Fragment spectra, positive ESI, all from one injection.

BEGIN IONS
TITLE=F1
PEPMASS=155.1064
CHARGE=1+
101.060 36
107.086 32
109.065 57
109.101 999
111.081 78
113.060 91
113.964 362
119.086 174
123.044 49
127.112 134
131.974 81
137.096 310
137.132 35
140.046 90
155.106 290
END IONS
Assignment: By mass alone: 137.096 C9H13O+, 127.112 C8H15O+, 113.060 C6H9O2+, 111.081 C7H11O+, 109.101 C8H13+, 109.065 C7H9O+. It comes off at 3.0 min.

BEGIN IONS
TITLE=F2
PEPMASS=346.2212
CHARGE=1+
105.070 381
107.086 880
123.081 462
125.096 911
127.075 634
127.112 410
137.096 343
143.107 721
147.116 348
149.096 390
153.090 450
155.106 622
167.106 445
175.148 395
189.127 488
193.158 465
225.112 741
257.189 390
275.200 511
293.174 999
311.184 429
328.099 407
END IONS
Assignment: By mass alone: 155.106 C9H15O2+, 149.096 C10H13O+, 147.116 C11H15+, 143.107 C8H15O2+, 127.112 C8H15O+, 127.075 C7H11O2+, 125.096 C8H13O+, 123.081 C8H11O+, 107.086 C8H11+, 105.070 C8H9+. It comes off at 3.0 min.

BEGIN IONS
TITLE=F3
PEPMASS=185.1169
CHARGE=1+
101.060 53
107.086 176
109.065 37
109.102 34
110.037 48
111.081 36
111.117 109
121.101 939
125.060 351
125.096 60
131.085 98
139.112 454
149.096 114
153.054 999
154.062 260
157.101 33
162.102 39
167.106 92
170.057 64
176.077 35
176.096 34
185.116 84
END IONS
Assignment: By mass alone: 139.112 C9H15O+, 125.096 C8H13O+, 125.060 C7H9O2+, 111.117 C8H15+, 107.086 C8H11+, 101.060 C5H9O2+. It comes off at 3.0 min.

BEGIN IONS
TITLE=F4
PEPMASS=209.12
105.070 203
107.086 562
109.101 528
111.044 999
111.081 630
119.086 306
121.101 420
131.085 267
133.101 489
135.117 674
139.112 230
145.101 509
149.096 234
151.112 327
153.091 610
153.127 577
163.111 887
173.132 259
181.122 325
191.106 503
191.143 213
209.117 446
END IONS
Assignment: Unknown. It comes off at 3.0 min.

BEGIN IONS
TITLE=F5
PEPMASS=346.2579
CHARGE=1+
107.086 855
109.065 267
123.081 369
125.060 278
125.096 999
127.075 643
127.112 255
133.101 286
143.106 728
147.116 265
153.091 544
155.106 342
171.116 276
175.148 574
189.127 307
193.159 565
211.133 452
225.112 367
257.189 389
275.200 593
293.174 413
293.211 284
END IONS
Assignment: By mass alone: 171.116 C13H15+, 155.106 C9H15O2+, 147.116 C11H15+, 143.106 C8H15O2+, 133.101 C10H13+, 127.112 C8H15O+, 127.075 C7H11O2+, 125.096 C8H13O+, 125.060 C7H9O2+, 123.081 C8H11O+, 109.065 C7H9O+, 107.086 C8H11+. It comes off at 3.0 min.

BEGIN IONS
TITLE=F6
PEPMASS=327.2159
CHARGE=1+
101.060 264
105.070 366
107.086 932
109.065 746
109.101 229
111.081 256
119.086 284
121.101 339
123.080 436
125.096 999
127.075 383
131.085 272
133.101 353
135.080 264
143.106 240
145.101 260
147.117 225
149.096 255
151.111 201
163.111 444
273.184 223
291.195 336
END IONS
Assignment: By mass alone: 149.096 C10H13O+, 147.117 C11H15+, 145.101 C11H13+, 143.106 C8H15O2+, 133.101 C10H13+, 127.075 C7H11O2+, 125.096 C8H13O+, 123.080 C8H11O+, 119.086 C9H11+, 111.081 C7H11O+, 109.101 C8H13+, 109.065 C7H9O+, 107.086 C8H11+, 105.070 C8H9+, 101.060 C5H9O2+. It comes off at 3.0 min.

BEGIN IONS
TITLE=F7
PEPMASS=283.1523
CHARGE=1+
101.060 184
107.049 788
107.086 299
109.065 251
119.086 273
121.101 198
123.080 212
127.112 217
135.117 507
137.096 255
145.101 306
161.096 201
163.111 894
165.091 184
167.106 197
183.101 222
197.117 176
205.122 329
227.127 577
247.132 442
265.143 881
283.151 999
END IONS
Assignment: By mass alone: 163.111 C11H15O+, 145.101 C11H13+, 137.096 C9H13O+, 135.117 C10H15+, 127.112 C8H15O+, 123.080 C8H11O+, 119.086 C9H11+, 109.065 C7H9O+, 107.086 C8H11+, 107.049 C7H7O+, 101.060 C5H9O2+. It comes off at 3.0 min.

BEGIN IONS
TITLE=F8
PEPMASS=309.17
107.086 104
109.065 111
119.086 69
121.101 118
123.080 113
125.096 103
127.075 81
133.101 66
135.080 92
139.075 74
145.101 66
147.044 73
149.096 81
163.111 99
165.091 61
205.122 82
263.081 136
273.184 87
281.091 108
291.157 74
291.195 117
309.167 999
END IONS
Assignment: By mass alone: 145.101 C11H13+, 135.080 C9H11O+, 133.101 C10H13+, 127.075 C7H11O2+, 125.096 C8H13O+, 123.080 C8H11O+, 119.086 C9H11+, 109.065 C7H9O+, 107.086 C8H11+. It comes off at 3.0 min.

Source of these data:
Organisms in the study include: Homo sapiens, Felis catus
MS platform: qExactive
Method: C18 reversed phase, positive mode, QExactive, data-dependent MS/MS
Extract: 70% methanol swab extract
Data set: Fermentation Festival Samples GNPS
